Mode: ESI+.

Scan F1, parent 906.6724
81.0700:4 | 87.0443:5 "C4H7O2+" | 97.0651:3 | 99.0441:2 | 99.0806:10 "C6H11O+" | 101.0962:7 "C6H13O+" | 107.0852:2 | 115.0754:24 "C6H11O2+" | 117.0910:100 "C6H13O2+" | 121.1013:3 | 128.0349:2 | 133.1009:2 | 157.1223:5 "C9H17O2+" | 175.1328:44 "C9H19O3+" | 192.0224:2 | 233.1747:16 "C12H25O4+" | 291.2182:4 | 365.6701:2 | 447.3483:4 | 730.6787:2 | 813.9985:2
Call: Likely CC(O)COC(C)COC(C)COC(C)COC(C)COC(C)COC(C)COC(C)COC(C)COC(C)COC(C)COC(C)COC(C)COC(C)COC(C)CO (C45H92O16, [M+NH4]+). Likely class: Organooxygen compounds. Retention time: 10.5 min.
Structure candidates for C45H92O16 [M+NH4]+, most likely first: 0.77 CC(O)COC(C)COC(C)COC(C)COC(C)COC(C)COC(C)COC(C)COC(C)COC(C)COC(C)COC(C)COC(C)COC(C)COC(C)CO; 0.23 not listed

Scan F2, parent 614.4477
79.0544:2 | 81.0699:3 | 89.0598:12 "C4H9O2+" | 93.0699:3 | 95.0490:3 | 95.0856:4 "C7H11+" | 97.0647:2 | 99.0440:2 | 104.1068:2 | 105.0698:2 | 107.0856:3 | 109.0648:2 | 109.1012:4 | 119.0856:3 | 133.0859:7 "C6H13O3+" | 133.1009:3 | 135.0802:3 | 145.1011:2 | 147.0802:2 | 149.0962:3 | 163.1118:2 | 227.2006:100 "C14H27O2+"
Call: [M+NH4]+ of C30H60O11; a weak lead is CCCCCCCCCCCC(=O)OCCOCCOCCOCCOCCOCCOCCOCCOCCO or something close to it. Retention time: 10.6 min.
Structure candidates for C30H60O11 [M+NH4]+, most likely first: 0.58 CCCCCCCCCCCC(=O)OCCOCCOCCOCCOCCOCCOCCOCCOCCO; 0.42 not listed

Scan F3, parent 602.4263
81.0700:3 "C6H9+" | 95.0492:2 "C6H7O+" | 95.0856:2 "C7H11+" | 97.0649:2 "C6H9O+" | 104.1070:4 "C5H14NO+" | 107.0855:2 "C8H11+" | 109.0650:2 "C7H9O+" | 109.1011:3 "C8H13+" | 119.0858:2 "C9H11+" | 121.1013:2 "C9H13+" | 133.1010:2 "C10H13+" | 144.1020:9 "C7H14NO2+" | 145.1013:2 "C11H13+" | 149.0963:2 "C10H13O+" | 162.1125:3 "C7H16NO3+" | 236.1494:35 "C10H22NO5+" | 346.1860:13 "C16H28NO7+" | 364.1967:16 "C16H30NO8+" | 456.3683:9 "C26H50NO5+" | 474.3792:18 "C26H52NO6+" | 584.4148:6 "C32H58NO8+" | 602.4260:100 "C32H60NO9+ (precursor)"
Call: Best ion formula, uncertain: C32H60NO9+. Retention time: 10.6 min.

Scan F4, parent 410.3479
81.0700:2 | 83.0857:2 | 85.1013:22 "C6H13+" | 87.0442:2 | 89.0598:100 | 95.0856:2 | 97.1012:4 | 99.1168:3 | 107.0703:2 | 107.0854:2 | 117.0909:2 | 133.0859:56 | 151.0964:5 "C6H15O4+" | 155.1795:2 | 177.1121:11 | 195.1226:5 "C8H19O5+" | 199.2057:2 | 221.1172:1 | 239.1489:27 "C10H23O6+" | 243.2319:5 | 287.2582:2 | 393.3210:27 "C21H45O6+"
Call: [M+NH4]+ of C21H44O6; a weak lead is 2-[2-[2-[2-(2-undecoxyethoxy)ethoxy]ethoxy]ethoxy]ethanol, CCCCCCCCCCCOCCOCCOCCOCCOCCO or something close to it. Likely class: Organooxygen compounds. Retention time: 10.7 min.
Structure candidates for C21H44O6 [M+NH4]+, most likely first: 0.66 2-[2-[2-[2-(2-undecoxyethoxy)ethoxy]ethoxy]ethoxy]ethanol, CCCCCCCCCCCOCCOCCOCCOCCOCCO; 0.05 CC(C)CCCCCCCCOCCOCCOCCOCCOCCO; 0.29 not listed

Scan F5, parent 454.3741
81.0700:5 "C6H9+" | 83.0858:3 | 85.1013:19 "C6H13+" | 87.0441:3 | 87.0806:4 | 89.0598:100 "C4H9O2+" | 93.0699:4 | 95.0492:3 | 95.0855:6 "C7H11+" | 97.1013:4 | 99.1169:3 | 105.0698:3 | 107.0856:5 "C8H11+" | 109.1012:5 "C8H13+" | 119.0856:4 "C9H11+" | 121.1012:3 | 133.0859:55 "C6H13O3+" | 177.1122:18 "C8H17O4+" | 239.1482:3 | 243.2319:7 "C15H31O2+" | 283.1752:23 "C12H27O7+" | 437.3474:21 "C23H49O7+"
Call: [M+NH4]+ of C23H48O7; a weak lead is CCCCCCCCCCCOCCOCCOCCOCCOCCOCCO or something close to it. Likely class: Organooxygen compounds. Retention time: 10.7 min.
Structure candidates for C23H48O7 [M+NH4]+, most likely first: 0.64 CCCCCCCCCCCOCCOCCOCCOCCOCCOCCO; 0.36 not listed

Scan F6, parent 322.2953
75.0443:2 | 83.0857:1 | 85.1013:21 "C6H13+" | 89.0597:100 | 97.1012:2 | 99.1168:2 | 107.0702:7 "C4H11O3+" | 130.0863:1 | 133.0858:30 | 151.0965:75 "C6H15O4+" | 155.1794:1 | 234.1572:1 | 243.2319:3 | 305.2690:23 "C17H37O4+"
Call: [M+NH4]+ of C17H36O4; a weak lead is 2-[2-(2-undecoxyethoxy)ethoxy]ethanol, CCCCCCCCCCCOCCOCCOCCO or something close to it. Likely class: Organooxygen compounds. Retention time: 10.7 min.
Structure candidates for C17H36O4 [M+NH4]+, most likely first: 0.69 2-[2-(2-undecoxyethoxy)ethoxy]ethanol, CCCCCCCCCCCOCCOCCOCCO; 0.07 2-[2-[2-(9-methyldecoxy)ethoxy]ethoxy]ethanol, CC(C)CCCCCCCCOCCOCCOCCO; 0.24 not listed

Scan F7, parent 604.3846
87.0441:35 "C4H7O2+" | 93.0699:1 | 95.0855:1 | 107.0855:1 | 109.1011:1 | 121.0647:17 "C8H9O+" | 133.1009:1 | 147.0801:1 | 161.0957:2 | 163.0754:13 "C10H11O2+" | 163.1119:1 | 177.1273:100 "C12H17O+ from *Cc1cc(C)c(O)c(C(C)(C)C)c1" | 207.1015:63 "C12H15O3+" | 219.1379:8 "C14H19O2+ from *C(=O)CCc1cc(C)c(O)c(C(C)(C)C)c1" | 236.1492:3 | 263.1641:66 "C16H23O3+ from *CCOC(=O)CCc1cc(C)c(O)c(C(C)(C)C)c1" | 446.3460:2 | 475.2329:3 | 572.4157:6
Call: Likely Cc1cc(CCC(=O)OCCOCCOCCOC(=O)CCc2cc(C)c(O)c(C(C)(C)C)c2)cc(C(C)(C)C)c1O (C34H50O8, [M+NH4]+). Likely class: Benzene and substituted derivatives. Retention time: 10.7 min.
Structure candidates for C34H50O8 [M+NH4]+, most likely first: 0.84 Cc1cc(CCC(=O)OCCOCCOCCOC(=O)CCc2cc(C)c(O)c(C(C)(C)C)c2)cc(C(C)(C)C)c1O; 0.16 not listed

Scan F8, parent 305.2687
81.0700:5 "C6H9+" | 83.0856:4 | 85.1013:21 "C6H13+" | 89.0597:100 | 91.0542:4 "C7H7+" | 93.0699:3 | 95.0855:3 | 97.1011:5 "C7H13+" | 105.0698:3 | 107.0703:6 "C4H11O3+" | 107.0854:3 | 119.0855:5 "C9H11+" | 121.1011:6 "C9H13+" | 125.0961:4 "C8H13O+" | 131.0855:4 | 133.0858:18 | 145.1011:4 | 147.0804:3 | 151.0965:32 "C6H15O4+" | 157.1012:3 | 227.1794:3 | 273.1848:12
Call: [M+H]+ of C17H36O4; a weak lead is 2-[2-(2-undecoxyethoxy)ethoxy]ethanol, CCCCCCCCCCCOCCOCCOCCO or something close to it. Likely class: Organooxygen compounds. Retention time: 10.7 min.
Structure candidates for C17H36O4 [M+H]+, most likely first: 0.68 2-[2-(2-undecoxyethoxy)ethoxy]ethanol, CCCCCCCCCCCOCCOCCOCCO; 0.03 2-[2-[2-(8-methyldecoxy)ethoxy]ethoxy]ethanol, CCC(C)CCCCCCCOCCOCCOCCO; 0.29 not listed

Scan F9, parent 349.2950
81.0700:30 "C6H9+" | 85.1013:19 "C6H13+" | 89.0597:100 | 93.0698:17 "C7H9+" | 95.0855:24 "C7H11+" | 105.0700:18 "C8H9+" | 107.0855:24 "C8H11+" | 109.1013:22 "C8H13+" | 119.0856:25 "C9H11+" | 121.1012:20 "C9H13+" | 133.0859:45 | 133.1010:31 "C10H13+" | 145.1010:18 "C11H13+" | 149.0961:20 "C10H13O+" | 157.1012:14 | 159.1167:16 "C12H15+" | 171.1168:15 | 195.1226:34 "C8H19O5+" | 275.2016:22 | 289.1934:19 | 291.1740:36 | 317.2112:22
Call: Ion C19H41O5+, likely [M+H]+ of C19H40O5; structure open. Likely class: Organooxygen compounds. A better scan would help confirm this. Retention time: 10.7 min.
Structure candidates for C19H40O5 [M+H]+, most likely first: 0.10 2-[2-[2-(2-undecoxyethoxy)ethoxy]ethoxy]ethanol, CCCCCCCCCCCOCCOCCOCCOCCO; 0.90 not listed

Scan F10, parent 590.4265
81.0700:15 "C6H9+" | 82.0653:19 | 84.0809:38 | 87.0442:16 "C4H7O2+" | 89.0598:74 | 95.0856:15 "C7H11+" | 97.0648:72 "C6H9O+" | 107.0855:15 "C8H11+" | 119.0855:16 "C9H11+" | 121.0647:26 "C8H9O+" | 131.0854:20 "C10H11+" | 133.0859:61 | 147.0804:18 "C10H11O+" | 149.0961:24 "C10H13O+" | 163.1120:17 "C11H15O+" | 165.0912:20 "C10H13O2+" | 177.1119:16 | 196.1332:22 "C11H18NO2+" | 212.1016:54 | 247.2057:18 "C17H27O+" | 291.2317:34 "C19H31O2+" | 572.3312:100
Call: The ion is C31H60NO9+. Retention time: 10.7 min.

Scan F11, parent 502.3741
85.1013:25 "C6H13+" | 87.0442:9 "C4H7O2+" | 89.0598:100 | 93.0700:8 "C7H9+" | 95.0855:5 "C7H11+" | 107.0854:5 "C8H11+" | 121.0648:55 "C8H9O+" | 133.0859:69 | 135.0803:7 "C9H11O+" | 147.0804:14 "C10H11O+" | 149.0962:9 "C10H13O+" | 163.1118:7 "C11H15O+" | 165.0910:42 "C10H13O2+" | 177.1123:20 | 209.1170:15 "C12H17O3+" | 247.2057:26 "C17H27O+" | 271.1535:6 "C14H23O5+" | 291.2318:41 | 313.2737:7 "C19H37O3+" | 335.2585:6 | 359.2065:52 "C18H31O7+" | 485.3476:33 "C27H49O7+"
Call: [M+NH4]+ of C27H48O7; a weak lead is CCCCCCCCCc1ccc(OCCOCCOCCOCCOCCOCCO)cc1 or something close to it. Likely class: Benzene and substituted derivatives. Retention time: 10.7 min.
Structure candidates for C27H48O7 [M+NH4]+, most likely first: 0.21 CCCCCCC(C)(C)c1ccc(OCCOCCOCCOCCOCCOCCO)cc1; 0.14 CCCCCCCCCc1ccc(OCCOCCOCCOCCOCCOCCO)cc1; 0.65 not listed

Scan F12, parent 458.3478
81.0700:4 "C6H9+" | 85.1013:23 "C6H13+" | 87.0441:4 | 89.0597:75 | 91.0541:4 | 93.0699:8 "C7H9+" | 95.0856:4 | 121.0647:66 "C8H9O+" | 133.0858:63 | 135.0803:4 "C9H11O+" | 147.0804:10 "C10H11O+" | 149.0960:6 "C10H13O+" | 163.1116:4 "C11H15O+" | 165.0909:47 "C10H13O2+" | 177.1123:10 | 209.1171:22 "C12H17O3+" | 227.1272:7 "C12H19O4+" | 247.2056:18 "C17H27O+" | 271.1531:4 | 291.2317:22 | 315.1801:100 "C16H27O6+" | 441.3207:30 "C25H45O6+"
Call: [M+NH4]+ of C25H44O6; a weak lead is CCCCCCCCCc1ccc(OCCOCCOCCOCCOCCO)cc1 or something close to it. Likely class: Benzene and substituted derivatives. Retention time: 10.7 min.
Structure candidates for C25H44O6 [M+NH4]+, most likely first: 0.28 CCCCCCC(C)(C)c1ccc(OCCOCCOCCOCCOCCO)cc1; 0.14 CCCCCCCCCc1ccc(OCCOCCOCCOCCOCCO)cc1; 0.58 not listed

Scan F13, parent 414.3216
85.1013:19 "C6H13+" | 89.0597:42 | 91.0542:3 | 93.0699:8 "C7H9+" | 95.0491:3 | 95.0855:2 | 119.0855:3 | 121.0647:58 "C8H9O+" | 133.0858:23 | 135.0803:3 | 147.0804:6 "C10H11O+" | 149.0960:2 | 161.0961:4 | 165.0910:41 "C10H13O2+" | 177.1122:6 | 183.1018:4 "C10H15O3+" | 209.1170:11 "C12H17O3+" | 227.1270:3 | 247.2056:5 | 271.1540:100 "C14H23O5+" | 291.2315:6 | 397.2948:9 "C23H41O5+"
Call: Ion C23H44NO5+, likely [M+NH4]+ of C23H40O5; structure open. Retention time: 10.7 min.
Structure candidates for C23H40O5 [M+NH4]+, most likely first: 0.30 CCCCCCC(C)(C)c1ccc(OCCOCCOCCOCCO)cc1; 0.70 not listed

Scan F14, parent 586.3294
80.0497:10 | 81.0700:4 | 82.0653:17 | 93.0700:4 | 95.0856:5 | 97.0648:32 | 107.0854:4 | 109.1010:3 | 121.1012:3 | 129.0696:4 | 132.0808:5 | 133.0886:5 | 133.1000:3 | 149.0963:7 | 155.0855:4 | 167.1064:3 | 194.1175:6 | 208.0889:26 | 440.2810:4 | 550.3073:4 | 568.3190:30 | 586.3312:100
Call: Losses from the precursor: H2O to 568.3190, 2 H2O to 550.3073. Tentative formulas, best first: C33H49NO6P+ (97% of fragment height). If C33H49NO6P+: main product ions: 568.3190 C33H47NO5P+, 550.3073 C33H45NO4P+, 194.1175 C11H16NO2+, 167.1064 C10H15O2+, 155.0855 C12H11+, 149.0963 C10H13O+, 132.0808 C9H10N+, 129.0696 C10H9+, 121.1012 C9H13+, 109.1010 C8H13+, 107.0854 C8H11+, 97.0648 C6H9O+, 95.0856 C7H11+, 93.0700 C7H9+, 82.0653 C5H8N+, 81.0700 C6H9+, 80.0497 C5H6N+. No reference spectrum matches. Retention time: 10.8 min.

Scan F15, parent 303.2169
81.0700:8 "C6H9+" | 89.0234:100 "C3H5O3+" | 95.0855:12 "C7H11+" | 105.0699:8 "C8H9+" | 107.0854:7 "C8H11+" | 109.1012:10 "C8H13+" | 119.0857:7 "C9H11+" | 121.1012:11 "C9H13+" | 123.1171:6 "C9H15+" | 133.1009:8 "C10H13+" | 145.0860:31 "C7H13O3+" | 145.1012:8 "C11H13+" | 147.1168:7 "C11H15+" | 159.1170:8 "C12H15+" | 173.0960:6 | 173.1325:6 "C13H17+" | 187.1120:6 "C13H15O+" | 243.1749:6 | 271.1701:6 | 271.2059:10 | 285.1857:6 | 285.2219:10
Call: Best ion formula, uncertain: C16H31O5+. Retention time: 10.8 min.

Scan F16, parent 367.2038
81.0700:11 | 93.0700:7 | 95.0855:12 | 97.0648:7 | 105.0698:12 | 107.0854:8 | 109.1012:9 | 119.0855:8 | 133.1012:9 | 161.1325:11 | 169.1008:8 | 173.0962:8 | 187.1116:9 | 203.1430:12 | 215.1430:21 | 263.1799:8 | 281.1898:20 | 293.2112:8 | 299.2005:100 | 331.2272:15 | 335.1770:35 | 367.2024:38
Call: Losses from the precursor: CH4O to 335.1770, HCl to 331.2272. Small ions: 169.1008 C13H13+, 161.1325 C12H17+, 133.1012 C10H13+, 119.0855 C9H11+, 109.1012 C8H13+, 107.0854 C8H11+, 105.0698 C8H9+, 97.0648 C6H9O+, 95.0855 C7H11+, 93.0700 C7H9+, 81.0700 C6H9+. Tentative formulas, best first: C20H32O4P+ (95% of fragment height). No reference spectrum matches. Retention time: 10.8 min.

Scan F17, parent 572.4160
81.0700:5 "C6H9+" | 93.0699:4 "C7H9+" | 95.0492:4 "C6H7O+" | 95.0854:5 "C7H11+" | 99.0440:4 "C5H7O2+" | 107.0856:4 "C8H11+" | 109.0649:4 "C7H9O+" | 109.1012:4 "C8H13+" | 119.0853:4 "C9H11+" | 121.1009:4 "C9H13+" | 133.1011:4 "C10H13+" | 135.0804:3 "C9H11O+" | 144.1019:9 "C7H14NO2+" | 145.1011:3 "C11H13+" | 159.1170:3 "C12H15+" | 163.1116:3 "C11H15O+" | 236.1493:31 "C10H22NO5+" | 316.1753:9 "C15H26NO6+" | 334.1859:29 "C15H28NO7+" | 456.3689:6 "C26H50NO5+" | 474.3780:12 "C26H52NO6+" | 572.4161:100 "C31H58NO8+ (precursor)"
Call: Best ion formula, uncertain: C31H58NO8+. Retention time: 10.8 min.

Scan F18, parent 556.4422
81.0699:2 | 83.0857:3 | 85.1013:19 "C6H13+" | 87.0442:5 "C4H7O2+" | 89.0598:100 "C4H9O2+" | 97.1013:4 "C7H13+" | 99.1168:3 | 107.0703:2 | 111.1169:3 | 113.1325:2 | 117.0909:7 "C6H13O2+" | 131.0704:2 | 133.0859:59 "C6H13O3+" | 169.1955:2 | 177.1121:21 "C8H17O4+" | 213.2212:2 | 221.1379:4 | 257.2477:9 "C16H33O2+" | 283.1749:3 | 301.2739:5 "C18H37O3+" | 371.2270:6 "C16H35O9+" | 539.4152:12 "C28H59O9+"
Call: [M+NH4]+ of C28H58O9; a weak lead is Octaethylene glycol monododecyl ether, CCCCCCCCCCCCOCCOCCOCCOCCOCCOCCOCCOCCO or something close to it. Likely class: Organooxygen compounds. Retention time: 10.9 min.
Structure candidates for C28H58O9 [M+NH4]+, most likely first: 0.41 Octaethylene glycol monododecyl ether, CCCCCCCCCCCCOCCOCCOCCOCCOCCOCCOCCOCCO; 0.59 not listed

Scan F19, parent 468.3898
83.0856:2 | 85.1013:18 "C6H13+" | 87.0441:3 | 89.0597:100 | 97.1012:4 | 99.1167:2 | 107.0702:2 | 111.1168:3 | 113.1323:1 | 117.0909:3 | 133.0858:54 | 169.1950:2 | 177.1120:17 | 195.1226:2 | 213.2212:2 | 221.1380:2 | 239.1488:2 | 257.2474:8 "C16H33O2+" | 283.1750:14 "C12H27O7+" | 301.2736:3 | 407.3365:1 | 451.3627:20 "C24H51O7+"
Call: Ion C24H54NO7+, likely [M+NH4]+ of C24H50O7; structure open. Likely class: Organooxygen compounds. Retention time: 10.9 min.
Structure candidates for C24H50O7 [M+NH4]+, most likely first: 0.23 Hexaethylene glycol monododecyl ether, CCCCCCCCCCCCOCCOCCOCCOCCOCCOCCO; 0.05 CCCCCCCCCCC(C)OCCOCCOCCOCCOCCOCCO (in silico); 0.72 not listed

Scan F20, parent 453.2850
81.0700:6 "C6H9+" | 83.0856:13 "C6H11+" | 85.1013:4 "C6H13+" | 95.0856:7 "C7H11+" | 107.0855:7 "C8H11+" | 109.1011:11 "C8H13+" | 111.0806:5 "C7H11O+" | 119.0852:5 "C9H11+" | 121.1010:7 "C9H13+" | 123.1166:7 "C9H15+" | 125.0961:10 "C8H13O+" | 133.1012:7 "C10H13+" | 147.1166:5 "C11H15+" | 153.0910:46 "C9H13O2+" | 175.1119:4 "C12H15O+" | 181.0859:6 "C10H13O3+" | 191.1065:14 "C12H15O2+" | 193.1220:6 "C12H17O2+" | 217.1585:6 "C15H21O+" | 235.1693:5 "C15H23O2+" | 263.2006:14 "C17H27O2+" | 305.2110:100 "C19H29O3+"
Call: Best ion formula, uncertain: C25H41O7+. Retention time: 10.9 min.

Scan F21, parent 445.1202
81.0699:31 "C6H9+" | 83.0859:14 "C6H11+" | 89.0597:17 | 90.0549:25 "C3H8NO2+" | 93.0702:14 | 95.0853:26 "C7H11+" | 105.0703:13 | 107.0855:22 "C8H11+" | 109.0651:14 | 109.1012:30 "C8H13+" | 119.0852:16 "C9H11+" | 121.1015:15 | 123.1172:12 "C9H15+" | 125.0964:12 "C8H13O+" | 133.1007:19 "C10H13+" | 135.0809:13 | 135.1172:14 | 145.1017:12 | 149.0959:15 "C10H13O+" | 173.0965:12 | 359.0298:15 | 445.1169:100 "C23H20F3N2O2S+ (precursor)"
Call: Best ion formula, uncertain: C23H20F3N2O2S+. Another ion of the same compound would help confirm this. Retention time: 10.9 min.

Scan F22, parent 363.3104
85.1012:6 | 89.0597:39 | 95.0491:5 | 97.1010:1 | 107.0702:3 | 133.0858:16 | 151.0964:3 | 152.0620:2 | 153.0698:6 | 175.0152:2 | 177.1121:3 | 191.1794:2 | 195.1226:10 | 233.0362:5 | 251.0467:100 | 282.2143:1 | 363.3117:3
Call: The ion is C20H43O5+. Some main peaks are unassigned, so the spectrum may be mixed. Retention time: 10.9 min.

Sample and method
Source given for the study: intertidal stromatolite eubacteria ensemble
Mass spectrometer: Q Exactive
Preparation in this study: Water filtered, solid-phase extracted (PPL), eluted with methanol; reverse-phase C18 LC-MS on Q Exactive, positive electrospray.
Sample metadata: material: pool water (dissolved organic matter); setting: marine water; method: C18 reverse phase, positive ESI, Q Exactive; extract: methanol (100%); site: S9
Data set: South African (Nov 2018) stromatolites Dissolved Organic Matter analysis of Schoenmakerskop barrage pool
